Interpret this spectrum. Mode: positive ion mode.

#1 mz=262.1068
**BIG PEAKS (over 50%)** 120.082 [C8H10N+]
**MID-SIZE PEAKS (15 to 50%)** 233.165; 216.102 [C13H14NO2+ (CH2O2 lost)]; 188.143; 172.077 [C11H10NO+ (C3H6O3 lost)]; 99.080 [C6H11O+]; 86.097
**SMALL PEAKS (up to 15%)** 245.136; 216.137; 193.133; 189.149; 189.052; 144.081 [C10H10N+]; 121.081; 120.053; 114.099; 113.037; 105.069; 103.054 [C8H7+]; 91.053; 89.058; 84.082 [C5H10N+]
Call: Best ion formula, uncertain: C14H16NO4+. Likely class: Carboxylic acids and derivatives. (p = 0.60). Retention time: 2.9 min.

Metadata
Source: Eggerthella lenta
MS platform: maXis
Preparation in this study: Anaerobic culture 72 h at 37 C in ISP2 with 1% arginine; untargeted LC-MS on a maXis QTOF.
Sample metadata: method: maXis; setting: anaerobic, 37 C; medium: ISP2 with 1% arginine; time: 72 h; strain: 22C
Title: UCSF E lenta cultures of 30 isolates
Tags: culture
